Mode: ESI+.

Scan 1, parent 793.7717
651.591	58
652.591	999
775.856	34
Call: Ion formula probably C50H101N2O4+. A better scan would help confirm this. Much of the strong signal is not assigned to this ion. Elutes at 73.1 min.

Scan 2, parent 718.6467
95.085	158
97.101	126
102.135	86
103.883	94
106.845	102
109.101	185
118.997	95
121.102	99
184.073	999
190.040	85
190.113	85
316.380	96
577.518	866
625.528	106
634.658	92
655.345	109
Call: Low-mass fragments fit 109.101 C8H13+, 97.101 C7H13+, 95.085 C7H11+. Elutes at 73.2 min.

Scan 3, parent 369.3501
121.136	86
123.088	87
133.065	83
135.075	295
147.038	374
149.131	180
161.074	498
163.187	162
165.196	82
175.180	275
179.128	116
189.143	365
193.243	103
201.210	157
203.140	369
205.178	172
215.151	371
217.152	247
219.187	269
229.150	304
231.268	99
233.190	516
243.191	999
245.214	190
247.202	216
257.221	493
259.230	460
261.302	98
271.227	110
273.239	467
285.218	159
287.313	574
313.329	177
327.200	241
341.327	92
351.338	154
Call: The ion is C27H45+. A better scan would help confirm this. Much of the strong signal is not assigned to this ion. Elutes at 73.2 min.

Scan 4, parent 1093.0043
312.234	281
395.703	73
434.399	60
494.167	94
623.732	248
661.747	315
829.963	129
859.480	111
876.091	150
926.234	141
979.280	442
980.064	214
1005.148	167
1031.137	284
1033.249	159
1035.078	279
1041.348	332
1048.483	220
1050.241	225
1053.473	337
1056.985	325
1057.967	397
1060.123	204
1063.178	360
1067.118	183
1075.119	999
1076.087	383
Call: Precursor loses H2O + NH3 to 1057.967, 2 H2O to 1056.985. Elutes at 73.2 min.

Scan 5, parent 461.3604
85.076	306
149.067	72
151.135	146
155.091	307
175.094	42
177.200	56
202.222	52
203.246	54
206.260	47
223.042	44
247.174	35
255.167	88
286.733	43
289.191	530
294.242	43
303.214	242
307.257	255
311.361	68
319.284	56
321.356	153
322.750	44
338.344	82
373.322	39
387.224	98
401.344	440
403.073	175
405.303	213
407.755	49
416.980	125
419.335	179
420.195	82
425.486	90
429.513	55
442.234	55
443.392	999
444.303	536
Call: The ion is C29H49O4+. A better scan would help confirm this. Much of the strong signal is not assigned to this ion. Elutes at 73.4 min.

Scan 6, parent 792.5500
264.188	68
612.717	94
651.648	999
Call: Ion formula probably C45H79NO8P+. Much of the strong signal is not assigned to this ion. Elutes at 73.4 min.

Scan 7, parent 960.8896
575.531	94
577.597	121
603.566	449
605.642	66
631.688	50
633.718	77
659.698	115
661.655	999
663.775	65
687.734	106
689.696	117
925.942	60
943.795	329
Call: Ion formula probably C61H118NO6+. Elutes at 73.5 min.

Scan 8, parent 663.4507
439.203	138	C26H32O4P+
495.265	999	C30H40O4P+
551.328	635	C34H48O4P+
607.390	161	C38H56O4P+ (C4H8 lost)
Call: Likely Tris(2,4-di-tert-butylphenyl)phosphate, CC(C)(C)c1ccc(OP(=O)(Oc2ccc(C(C)(C)C)cc2C(C)(C)C)Oc2ccc(C(C)(C)C)cc2C(C)(C)C)c(C(C)(C)C)c1 (C42H63O4P, [M+H]+). Class: Organic phosphoric acids and derivatives. Elutes at 73.5 min.
Chance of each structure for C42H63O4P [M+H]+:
- Tris(2,4-di-tert-butylphenyl)phosphate, CC(C)(C)c1ccc(OP(=O)(Oc2ccc(C(C)(C)C)cc2C(C)(C)C)Oc2ccc(C(C)(C)C)cc2C(C)(C)C)c(C(C)(C)C)c1 0.80
- tris(3,5-ditert-butylphenyl) phosphate, CC(C)(C)c1cc(OP(=O)(Oc2cc(C(C)(C)C)cc(C(C)(C)C)c2)Oc2cc(C(C)(C)C)cc(C(C)(C)C)c2)cc(C(C)(C)C)c1 0.04
- other 0.16

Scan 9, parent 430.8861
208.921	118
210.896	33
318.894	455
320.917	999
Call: Reads as inorganic or metal-containing ion. Elutes at 73.6 min.

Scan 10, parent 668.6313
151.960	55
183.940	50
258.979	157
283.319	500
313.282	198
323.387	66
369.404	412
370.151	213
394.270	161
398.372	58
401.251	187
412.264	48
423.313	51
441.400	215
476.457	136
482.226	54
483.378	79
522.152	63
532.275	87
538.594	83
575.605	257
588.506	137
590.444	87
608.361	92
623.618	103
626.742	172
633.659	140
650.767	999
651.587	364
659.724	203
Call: Ion formula probably C45H82NO2+. A better scan would help confirm this. Elutes at 73.7 min.

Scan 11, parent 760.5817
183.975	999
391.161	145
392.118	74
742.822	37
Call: Ion formula probably C42H83NO8P+. A better scan would help confirm this. Elutes at 73.7 min.

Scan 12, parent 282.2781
93.070	24	C7H9+
95.085	107	C7H11+
97.065	44	C6H9O+
97.101	163	C7H13+
100.076	69	C5H10NO+
107.085	35	C8H11+
109.101	94	C8H13+
111.080	60	C7H11O+
111.117	112	C8H15+
114.091	119	C6H12NO+
121.101	91	C9H13+
123.117	52	C9H15+
125.096	57	C8H13O+
125.132	34	C9H17+
128.107	102	C7H14NO+
135.117	129	C10H15+
137.132	36	C10H17+
139.111	52	C9H15O+
142.122	69	C8H16NO+
149.132	116	C11H17+
151.148	38	C11H19+
153.127	40	C10H17O+
156.138	49	C9H18NO+
163.148	72
165.163	30	C12H21+
167.143	26	C11H19O+
170.154	43	C10H20NO+
177.163	56
184.169	39	C11H22NO+ (C7H14 lost)
191.179	46
198.185	33	C12H24NO+ (C6H12 lost)
212.201	31	C13H26NO+ (C5H10 lost)
226.216	34	C14H28NO+ (C4H8 lost)
247.242	376	C18H31+ (H2O + NH3 lost)
265.252	337	C18H33O+ (NH3 lost)
282.279	999	precursor
Call: Tentatively the lipid FA 18:1 amide (C18H35NO, [M+H]+). Elutes at 73.9 min.

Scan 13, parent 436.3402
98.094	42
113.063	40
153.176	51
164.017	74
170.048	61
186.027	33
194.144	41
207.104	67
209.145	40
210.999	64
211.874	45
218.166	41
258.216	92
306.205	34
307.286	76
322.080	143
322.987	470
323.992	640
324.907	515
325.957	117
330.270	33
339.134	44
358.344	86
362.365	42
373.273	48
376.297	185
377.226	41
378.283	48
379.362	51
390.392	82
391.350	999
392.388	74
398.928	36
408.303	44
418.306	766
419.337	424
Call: Ion formula probably C26H46NO4+. A better scan would help confirm this. Much of the strong signal is not assigned to this ion. Elutes at 74.3 min.

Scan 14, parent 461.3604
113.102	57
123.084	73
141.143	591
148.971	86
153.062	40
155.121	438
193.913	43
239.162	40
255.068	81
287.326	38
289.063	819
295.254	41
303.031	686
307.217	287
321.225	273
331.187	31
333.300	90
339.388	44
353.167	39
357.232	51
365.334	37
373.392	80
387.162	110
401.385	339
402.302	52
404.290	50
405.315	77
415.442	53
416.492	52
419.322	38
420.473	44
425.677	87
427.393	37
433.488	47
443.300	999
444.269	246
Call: The ion is C29H49O4+. A better scan would help confirm this. Much of the strong signal is not assigned to this ion. Elutes at 74.4 min.

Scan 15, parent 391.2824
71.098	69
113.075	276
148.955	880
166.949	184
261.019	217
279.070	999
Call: Ion formula probably C24H39O4+. A better scan would help confirm this. Much of the strong signal is not assigned to this ion. Elutes at 74.5 min.

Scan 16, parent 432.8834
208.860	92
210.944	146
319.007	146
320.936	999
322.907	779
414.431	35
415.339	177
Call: Reads as inorganic or metal-containing ion. A better scan would help confirm this. Elutes at 74.5 min.

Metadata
Species: Mus musculus
Instrument: LTQ Orbitrap Velos
Extract: MPLEx chloroform/methanol, lipid phase
Time: 4 days
Method: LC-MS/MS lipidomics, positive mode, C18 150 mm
Strain: C57BL/6J
Material: brain cortex
Treatment: West Nile virus E218A mutant
Project: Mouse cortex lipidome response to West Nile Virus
